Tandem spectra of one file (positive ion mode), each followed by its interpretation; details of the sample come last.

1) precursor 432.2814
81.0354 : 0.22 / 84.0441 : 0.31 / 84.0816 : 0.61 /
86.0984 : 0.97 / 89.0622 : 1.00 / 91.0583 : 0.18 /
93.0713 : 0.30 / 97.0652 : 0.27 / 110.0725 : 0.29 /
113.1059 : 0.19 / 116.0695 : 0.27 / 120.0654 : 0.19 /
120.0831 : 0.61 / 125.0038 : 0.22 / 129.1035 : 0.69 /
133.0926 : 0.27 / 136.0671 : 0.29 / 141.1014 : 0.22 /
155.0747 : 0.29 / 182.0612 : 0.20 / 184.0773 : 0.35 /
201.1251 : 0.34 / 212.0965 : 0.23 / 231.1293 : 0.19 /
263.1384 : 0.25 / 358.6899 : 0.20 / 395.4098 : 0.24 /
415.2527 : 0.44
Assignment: Low-mass fragments fit 120.0654 C4H10NO3+, 89.0622 C4H9O2+, 86.0984 C5H12N+, 84.0816 C5H10N+. Commonly read as 89.0622 (polyethylene glycol unit), 86.0984 (leucine or isoleucine immonium), 84.0816 (lysine or pipecolate immonium), though other structures fit. Elutes at 2.3 min.

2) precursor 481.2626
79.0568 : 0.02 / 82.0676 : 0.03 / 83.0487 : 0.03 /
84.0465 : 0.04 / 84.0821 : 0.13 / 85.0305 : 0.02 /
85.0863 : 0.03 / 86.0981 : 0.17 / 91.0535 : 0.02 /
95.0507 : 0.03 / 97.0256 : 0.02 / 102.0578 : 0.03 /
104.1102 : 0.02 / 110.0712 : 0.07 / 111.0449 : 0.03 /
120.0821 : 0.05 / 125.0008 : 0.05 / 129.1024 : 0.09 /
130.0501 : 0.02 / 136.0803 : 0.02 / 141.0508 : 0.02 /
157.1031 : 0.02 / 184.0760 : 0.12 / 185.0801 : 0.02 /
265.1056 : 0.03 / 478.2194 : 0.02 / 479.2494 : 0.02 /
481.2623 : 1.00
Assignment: Low-mass fragments fit 104.1102 C5H14NO+, 102.0578 C4H8NO2+, 86.0981 C5H12N+, 85.0305 C4H5O2+, 84.0821 C5H10N+, 84.0465 C4H6NO+, 82.0676 C5H8N+, 79.0568 C6H7+. Commonly read as 84.0821 (lysine or pipecolate immonium), 84.0465 (glutamate or glutamine fragment), though other structures fit. Elutes at 2.3 min.

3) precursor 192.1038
84.9417 : 0.03 / 91.0555 : 0.04 = C7H7+ / 95.0489 : 0.03 = C6H7O+ (loss of C5H7NO) /
95.0840 : 0.03 / 96.0589 : 0.03 / 100.1160 : 0.03 /
105.0714 : 0.05 = C8H9+ (loss of C3H5NO2) / 107.0516 : 0.02 = C7H7O+ (loss of C4H7NO) / 107.0772 : 0.13 /
108.0837 : 0.20 = C7H10N+ (loss of C4H4O2) / 120.0860 : 0.03 / 124.0432 : 0.03 /
130.0678 : 0.03 = C9H8N+ (loss of C2H6O2) / 131.0047 : 0.02 / 131.0726 : 0.03 /
132.0831 : 0.02 = C9H10N+ (loss of C2H4O2) / 133.0404 : 0.03 / 134.0613 : 0.23 = C8H8NO+ (loss of C3H6O) /
135.0671 : 0.05 / 137.0702 : 0.03 / 149.0833 : 0.20 /
150.0936 : 0.40 = C9H12NO+ (loss of C2H2O) / 151.0969 : 0.07 / 173.0992 : 0.02 /
181.0740 : 0.03 / 183.0057 : 0.02 / 190.0833 : 0.03 /
192.1037 : 1.00 = C11H14NO2+ (precursor)
Assignment: Composition C11H14NO2+; not identified further. This scan alone may not settle the call. (p = 0.98). Elutes at 2.4 min.

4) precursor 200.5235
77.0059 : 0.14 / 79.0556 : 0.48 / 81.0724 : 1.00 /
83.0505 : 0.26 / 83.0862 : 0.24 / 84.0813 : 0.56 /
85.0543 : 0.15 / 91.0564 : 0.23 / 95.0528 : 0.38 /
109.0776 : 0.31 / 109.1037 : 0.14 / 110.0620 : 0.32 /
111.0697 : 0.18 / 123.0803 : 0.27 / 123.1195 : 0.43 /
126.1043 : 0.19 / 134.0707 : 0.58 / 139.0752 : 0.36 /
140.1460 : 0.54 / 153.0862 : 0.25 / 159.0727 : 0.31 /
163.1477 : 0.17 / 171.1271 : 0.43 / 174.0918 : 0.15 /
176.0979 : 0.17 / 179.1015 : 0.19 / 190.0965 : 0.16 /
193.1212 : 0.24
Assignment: No confident match or formula. Elutes at 2.4 min.

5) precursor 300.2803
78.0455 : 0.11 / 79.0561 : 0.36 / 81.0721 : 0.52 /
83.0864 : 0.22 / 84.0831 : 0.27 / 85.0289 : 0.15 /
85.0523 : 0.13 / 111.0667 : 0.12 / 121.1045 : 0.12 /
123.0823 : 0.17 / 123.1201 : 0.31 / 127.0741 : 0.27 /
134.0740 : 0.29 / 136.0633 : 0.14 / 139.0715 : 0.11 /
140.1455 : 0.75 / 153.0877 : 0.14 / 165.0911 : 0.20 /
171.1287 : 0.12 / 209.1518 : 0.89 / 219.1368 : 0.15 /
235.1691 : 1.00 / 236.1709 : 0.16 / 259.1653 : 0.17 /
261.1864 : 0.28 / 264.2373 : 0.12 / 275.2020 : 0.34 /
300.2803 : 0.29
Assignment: Low-mass fragments fit 84.0831 C5H10N+, 83.0864 C6H11+, 81.0721 C6H9+, 79.0561 C6H7+. Commonly read as 84.0831 (lysine or pipecolate immonium), though other structures fit. Elutes at 2.4 min.

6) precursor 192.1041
79.0202 : 0.07 = C5H3O+ / 79.0572 : 0.10 / 81.0312 : 0.07 /
81.0708 : 0.10 = C6H9+ / 91.0549 : 0.14 = C7H7+ / 95.0923 : 0.07 /
100.1153 : 0.06 / 105.0322 : 0.05 / 105.0424 : 0.06 /
107.0851 : 0.08 = C8H11+ (loss of C3H3NO2) / 108.0840 : 0.20 = C7H10N+ (loss of C4H4O2) / 109.0672 : 0.11 = C7H9O+ (loss of C4H5NO) /
109.0888 : 0.07 / 115.0573 : 0.13 = C9H7+ (loss of C2H7NO2) / 117.0637 : 0.07 /
119.0511 : 0.04 = C8H7O+ (loss of C3H7NO) / 120.0851 : 0.06 / 130.0795 : 0.04 /
132.0990 : 0.05 / 133.0590 : 0.05 / 134.0617 : 0.11 = C8H8NO+ (loss of C3H6O) /
135.1180 : 0.07 / 148.0776 : 0.05 = C9H10NO+ (loss of C2H4O) / 149.0871 : 0.18 /
150.0928 : 0.30 = C9H12NO+ (loss of C2H2O) / 163.1148 : 0.05 / 175.1133 : 0.05 /
192.1037 : 1.00 = C11H14NO2+ (precursor)
Assignment: Tentative composition C11H14NO2+. This scan alone may not settle the call. (p = 0.90). Elutes at 2.4 min.

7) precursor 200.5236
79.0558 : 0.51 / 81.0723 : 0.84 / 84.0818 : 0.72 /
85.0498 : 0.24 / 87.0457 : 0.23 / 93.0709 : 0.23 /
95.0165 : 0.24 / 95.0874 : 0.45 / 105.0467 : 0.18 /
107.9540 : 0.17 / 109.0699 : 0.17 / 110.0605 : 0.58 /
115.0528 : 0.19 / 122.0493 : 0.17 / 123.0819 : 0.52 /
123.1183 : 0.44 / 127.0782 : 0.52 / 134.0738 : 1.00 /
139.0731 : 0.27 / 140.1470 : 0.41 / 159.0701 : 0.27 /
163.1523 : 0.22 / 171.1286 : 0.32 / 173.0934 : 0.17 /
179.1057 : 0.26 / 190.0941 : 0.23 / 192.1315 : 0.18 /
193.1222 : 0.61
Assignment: No confident match or formula. Elutes at 2.4 min.

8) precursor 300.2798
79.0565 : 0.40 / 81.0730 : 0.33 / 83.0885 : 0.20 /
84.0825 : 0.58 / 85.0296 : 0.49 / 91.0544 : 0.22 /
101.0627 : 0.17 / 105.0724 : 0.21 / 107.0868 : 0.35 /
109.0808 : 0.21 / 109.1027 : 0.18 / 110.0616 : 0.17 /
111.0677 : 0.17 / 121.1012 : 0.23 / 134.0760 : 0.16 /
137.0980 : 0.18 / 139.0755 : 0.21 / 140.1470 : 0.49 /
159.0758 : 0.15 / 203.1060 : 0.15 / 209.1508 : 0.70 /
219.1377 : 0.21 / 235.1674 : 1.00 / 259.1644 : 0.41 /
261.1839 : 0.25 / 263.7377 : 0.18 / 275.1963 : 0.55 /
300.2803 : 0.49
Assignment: Low-mass fragments fit 84.0825 C5H10N+, 79.0565 C6H7+. Commonly read as 84.0825 (lysine or pipecolate immonium), though other structures fit. Elutes at 2.4 min.

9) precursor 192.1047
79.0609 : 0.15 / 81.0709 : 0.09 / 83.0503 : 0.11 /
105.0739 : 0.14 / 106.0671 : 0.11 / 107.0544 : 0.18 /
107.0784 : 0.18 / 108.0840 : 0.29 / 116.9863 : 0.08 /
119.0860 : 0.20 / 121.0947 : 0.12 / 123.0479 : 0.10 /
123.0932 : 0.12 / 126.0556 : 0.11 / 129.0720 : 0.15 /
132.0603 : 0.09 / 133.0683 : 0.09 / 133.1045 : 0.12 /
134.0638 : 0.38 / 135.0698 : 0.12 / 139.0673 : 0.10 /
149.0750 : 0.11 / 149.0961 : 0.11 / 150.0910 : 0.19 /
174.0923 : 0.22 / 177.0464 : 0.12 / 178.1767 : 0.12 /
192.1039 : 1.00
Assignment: Low-mass fragments fit 108.0840 C7H10N+. Elutes at 2.4 min.

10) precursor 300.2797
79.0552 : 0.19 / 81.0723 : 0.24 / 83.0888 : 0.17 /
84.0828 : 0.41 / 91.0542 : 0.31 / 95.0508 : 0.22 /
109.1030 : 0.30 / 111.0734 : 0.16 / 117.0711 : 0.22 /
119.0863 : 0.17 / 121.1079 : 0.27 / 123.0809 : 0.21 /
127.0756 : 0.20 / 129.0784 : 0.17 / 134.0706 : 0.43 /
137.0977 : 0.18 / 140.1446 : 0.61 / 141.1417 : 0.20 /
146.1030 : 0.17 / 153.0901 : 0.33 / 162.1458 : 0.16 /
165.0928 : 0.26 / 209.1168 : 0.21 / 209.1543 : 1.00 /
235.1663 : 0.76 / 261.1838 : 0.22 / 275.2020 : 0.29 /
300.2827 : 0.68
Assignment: Low-mass fragments fit 141.1417 C8H17N2+, 84.0828 C5H10N+, 81.0723 C6H9+. Commonly read as 84.0828 (lysine or pipecolate immonium), though other structures fit. Elutes at 2.5 min.

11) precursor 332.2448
81.0724 : 0.10 = C6H9+ / 85.0297 : 1.00 = C4H5O2+ / 86.0339 : 0.04 /
91.0542 : 0.06 = C7H7+ / 95.0488 : 0.07 = C6H7O+ / 95.0880 : 0.08 = C7H11+ /
97.0629 : 0.07 / 101.0606 : 0.06 = C5H9O2+ / 103.0401 : 0.04 = C4H7O3+ /
111.0444 : 0.05 = C6H7O2+ / 117.0726 : 0.09 = C9H9+ / 119.0904 : 0.05 /
123.0794 : 0.05 / 127.0773 : 0.07 = C7H11O2+ / 134.0626 : 0.05 = C8H8NO+ /
136.0648 : 0.08 / 137.0491 : 0.24 / 137.0959 : 0.06 = C9H13O+ /
138.0496 : 0.07 / 144.1006 : 0.06 / 145.0526 : 0.06 = C6H9O4+ /
147.0837 : 0.05 = C10H11O+ / 162.1374 : 0.04 / 192.1445 : 0.05 /
202.9709 : 0.07 / 227.1201 : 0.07 / 255.1288 : 0.04 /
332.2426 : 0.19
Assignment: C17H34NO5+; most likely C17H33NO5 as [M+H]+. No structure assigned. (p = 0.71). Elutes at 2.5 min.

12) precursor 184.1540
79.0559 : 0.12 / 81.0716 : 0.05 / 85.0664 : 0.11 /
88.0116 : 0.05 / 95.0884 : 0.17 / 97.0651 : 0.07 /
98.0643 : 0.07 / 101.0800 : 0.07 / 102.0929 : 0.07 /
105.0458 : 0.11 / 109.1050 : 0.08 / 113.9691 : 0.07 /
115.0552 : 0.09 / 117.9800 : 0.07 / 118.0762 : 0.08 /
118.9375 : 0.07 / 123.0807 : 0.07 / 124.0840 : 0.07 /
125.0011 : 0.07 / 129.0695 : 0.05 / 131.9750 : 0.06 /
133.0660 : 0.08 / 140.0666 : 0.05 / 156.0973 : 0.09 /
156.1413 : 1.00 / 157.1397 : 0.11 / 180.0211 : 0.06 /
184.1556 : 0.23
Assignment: Not annotated. Elutes at 2.5 min.

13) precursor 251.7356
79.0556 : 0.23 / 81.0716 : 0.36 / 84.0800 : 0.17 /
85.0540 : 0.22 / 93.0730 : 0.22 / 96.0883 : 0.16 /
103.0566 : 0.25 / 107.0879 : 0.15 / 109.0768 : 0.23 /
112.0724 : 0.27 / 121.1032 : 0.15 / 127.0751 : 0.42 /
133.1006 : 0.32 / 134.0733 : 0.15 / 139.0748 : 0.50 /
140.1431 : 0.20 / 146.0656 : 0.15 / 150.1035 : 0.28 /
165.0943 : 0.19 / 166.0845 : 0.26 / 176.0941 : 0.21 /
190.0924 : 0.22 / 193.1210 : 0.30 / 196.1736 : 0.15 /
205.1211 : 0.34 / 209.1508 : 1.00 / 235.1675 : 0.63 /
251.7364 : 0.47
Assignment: No annotation. Elutes at 2.5 min.

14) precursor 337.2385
79.0580 : 0.32 / 81.0717 : 0.28 = C6H9+ / 91.0560 : 1.00 = C7H7+ /
93.0735 : 0.47 / 95.0517 : 0.23 = C6H7O+ / 96.0898 : 0.29 /
97.0669 : 0.23 = C6H9O+ / 105.0701 : 0.58 = C8H9+ / 107.0874 : 0.56 = C8H11+ /
117.0714 : 0.31 = C9H9+ / 119.0882 : 0.31 = C9H11+ / 121.1011 : 0.21 = C9H13+ /
123.0815 : 0.66 = C8H11O+ / 129.0726 : 0.39 = C10H9+ / 131.0867 : 0.39 = C10H11+ /
133.1057 : 0.22 / 135.0805 : 0.23 = C9H11O+ / 143.0840 : 0.21 /
155.0871 : 0.31 = C12H11+ / 157.1046 : 0.40 = C12H13+ / 169.1021 : 0.23 = C13H13+ /
171.0149 : 0.35 / 175.1152 : 0.21 = C12H15O+ / 189.0947 : 0.23 /
195.1222 : 0.21 / 202.1322 : 0.22 / 279.1640 : 0.23 = C16H23O4+ (loss of C4H10) /
335.1871 : 0.32
Assignment: C20H33O4+; most likely C20H32O4 as [M+H]+. No structure assigned. (p = 0.84). Elutes at 2.6 min.

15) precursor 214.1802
77.0053 : 0.12 / 79.0240 : 1.00 / 79.0545 : 0.10 = C6H7+ /
80.0623 : 0.09 / 80.9967 : 0.08 / 81.0718 : 0.49 = C6H9+ /
83.0874 : 0.26 = C6H11+ / 91.0555 : 0.16 = C7H7+ / 95.0197 : 0.09 /
95.0871 : 0.40 = C7H11+ / 96.0818 : 0.09 = C6H10N+ / 105.0430 : 0.08 /
105.0749 : 0.08 / 109.0523 : 0.08 / 109.1007 : 0.22 = C8H13+ /
111.0811 : 0.07 = C7H11O+ / 115.0616 : 0.16 / 118.0785 : 0.07 /
119.0185 : 0.07 / 121.0940 : 0.09 / 123.0814 : 0.16 /
135.1197 : 0.18 = C10H15+ (loss of C2H9NO2) / 143.0487 : 0.08 / 147.0115 : 0.11 /
154.0836 : 0.11 / 159.0499 : 0.08 / 164.0770 : 0.10 /
191.1511 : 0.13
Assignment: Tentative composition C12H24NO2+. (p = 0.86). Elutes at 2.6 min.

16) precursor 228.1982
79.0562 : 0.30 = C6H7+ / 81.0710 : 0.60 = C6H9+ / 83.0513 : 0.09 = C5H7O+ /
83.0888 : 0.11 / 85.0657 : 0.07 = C5H9O+ / 91.0596 : 0.14 /
93.0754 : 0.22 / 94.0751 : 0.14 / 95.0877 : 1.00 = C7H11+ /
99.0856 : 0.08 / 105.0454 : 0.14 / 105.0675 : 0.16 /
107.0866 : 0.08 = C8H11+ / 109.1016 : 0.23 = C8H13+ / 110.1114 : 0.08 /
119.0829 : 0.07 / 123.0822 : 0.19 = C8H11O+ / 123.1185 : 0.13 = C9H15+ /
129.1149 : 0.07 / 135.1141 : 0.12 / 142.0818 : 0.10 /
150.1271 : 0.07 / 175.1500 : 0.21 = C13H19+ (loss of 2 H2O + NH3) / 177.1306 : 0.06 /
182.9561 : 0.07 / 193.1000 : 0.08 / 211.1344 : 0.10 /
214.9221 : 0.06
Assignment: Tentative composition C13H26NO2+. (p = 0.82). Elutes at 2.6 min.

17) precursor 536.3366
81.0712 : 0.07 = C6H9+ / 86.0977 : 0.55 = C5H12N+ / 98.9857 : 0.10 = H4O4P+ /
104.1086 : 0.30 = C5H14NO+ / 125.0013 : 0.56 / 184.0744 : 1.00 = C5H15NO4P+ /
518.3224 : 0.07
Assignment: C26H51NO8P+; most likely C26H50NO8P as [M+H]+. No structure assigned. Likely class: Glycerophospholipids. (p = 0.97). Elutes at 2.6 min.

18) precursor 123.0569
78.0336 : 0.11 = C5H4N+ (loss of CH3NO) / 80.0518 : 0.53 = C5H6N+ (loss of HNCO) / 91.9831 : 0.12 /
93.0624 : 0.15 / 96.0473 : 0.24 = C5H6NO+ (loss of HCN) / 105.0686 : 0.10 /
106.0729 : 0.06 / 107.0460 : 0.08 / 123.0555 : 1.00 = C6H7N2O+ (precursor)
Assignment: [M+H]+ of C6H6N2O, probably Nicotinamide, NC(=O)c1cccnc1. Likely class: Pyridines and derivatives. This scan alone may not settle the call. (p = 0.81). Elutes at 2.6 min.
Possible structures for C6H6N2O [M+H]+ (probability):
Nicotinamide, NC(=O)c1cccnc1 (81%)
Isonicotinamide, NC(=O)c1ccncc1 (5%)
not listed (14%)

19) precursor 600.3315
86.0981 : 0.38 = C5H12N+ / 98.9852 : 0.05 = H4O4P+ / 104.1089 : 0.33 = C5H14NO+ /
125.0011 : 0.32 / 184.0756 : 1.00 = C5H15NO4P+ / 185.0788 : 0.04 /
600.3323 : 0.04 = C30H51NO9P+ (precursor)
Assignment: C30H51NO9P+; most likely C30H50NO9P as [M+H]+. No structure assigned. (p = 0.71). Elutes at 2.6 min.

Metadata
MS platform: maXis
Run type: pooled QC
Title: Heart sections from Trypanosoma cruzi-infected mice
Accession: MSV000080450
